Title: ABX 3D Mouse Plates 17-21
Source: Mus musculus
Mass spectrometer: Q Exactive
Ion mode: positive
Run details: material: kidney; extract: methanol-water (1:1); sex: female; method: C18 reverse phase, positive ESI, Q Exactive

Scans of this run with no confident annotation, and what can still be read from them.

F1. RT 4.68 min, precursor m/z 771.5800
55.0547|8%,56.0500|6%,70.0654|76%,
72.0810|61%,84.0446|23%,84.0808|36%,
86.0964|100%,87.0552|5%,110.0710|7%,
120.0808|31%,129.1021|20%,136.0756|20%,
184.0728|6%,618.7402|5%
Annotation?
By mass alone: 136.0756 C8H10NO+, 129.1021 C6H13N2O+, 120.0808 C8H10N+, 110.0710 C5H8N3+, 86.0964 C5H12N+, 84.0808 C5H10N+, 84.0446 C4H6NO+, 72.0810 C4H10N+, 70.0654 C4H8N+, 56.0500 C3H6N+, 55.0547 C4H7+. Often a marker: 136.0756 (tyrosine immonium), 120.0808 (phenylalanine immonium), 84.0808 (lysine or pipecolate immonium); isomers are possible.

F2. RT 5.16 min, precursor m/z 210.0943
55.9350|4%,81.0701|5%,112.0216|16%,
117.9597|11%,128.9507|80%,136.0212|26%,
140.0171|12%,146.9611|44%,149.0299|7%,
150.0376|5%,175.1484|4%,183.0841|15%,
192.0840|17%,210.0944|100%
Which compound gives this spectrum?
Precursor loses H2O to 192.0840, HCN to 183.0841. By mass alone: 81.0701 C6H9+.

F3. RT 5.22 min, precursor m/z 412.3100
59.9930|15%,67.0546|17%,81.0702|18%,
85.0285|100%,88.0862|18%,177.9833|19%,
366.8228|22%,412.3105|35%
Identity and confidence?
By mass alone: 88.0862 C3H10N3+, 85.0285 C4H5O2+, 81.0702 C6H9+, 67.0546 C5H7+.

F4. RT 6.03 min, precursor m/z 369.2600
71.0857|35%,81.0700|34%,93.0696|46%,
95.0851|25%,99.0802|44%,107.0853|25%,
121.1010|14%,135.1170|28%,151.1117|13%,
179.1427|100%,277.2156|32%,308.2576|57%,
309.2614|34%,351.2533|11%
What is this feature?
By mass alone: 151.1117 C10H15O+, 135.1170 C10H15+, 121.1010 C9H13+, 107.0853 C8H11+, 99.0802 C6H11O+, 95.0851 C7H11+, 93.0696 C7H9+, 81.0700 C6H9+, 71.0857 C5H11+.

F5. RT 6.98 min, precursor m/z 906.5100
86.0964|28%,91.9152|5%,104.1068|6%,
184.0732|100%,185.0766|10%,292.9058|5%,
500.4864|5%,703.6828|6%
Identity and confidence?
By mass alone: 104.1068 C5H14NO+, 86.0964 C5H12N+.

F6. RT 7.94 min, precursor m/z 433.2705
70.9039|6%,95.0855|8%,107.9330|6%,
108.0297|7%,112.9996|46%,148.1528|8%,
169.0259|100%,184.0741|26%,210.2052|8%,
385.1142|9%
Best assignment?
Tentative composition C22H42O6P+. A better scan would help confirm this. (p = 0.70).
Annotated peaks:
  169.0259 C4H10O5P+
  112.9996 CH6O4P+
  95.0855 C7H11+
Chance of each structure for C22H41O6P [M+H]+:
  CCCCCCCCC=CCCCCCCCC(=O)OCC1COP(=O)(OC)O1: 0.21
  something else: 0.79
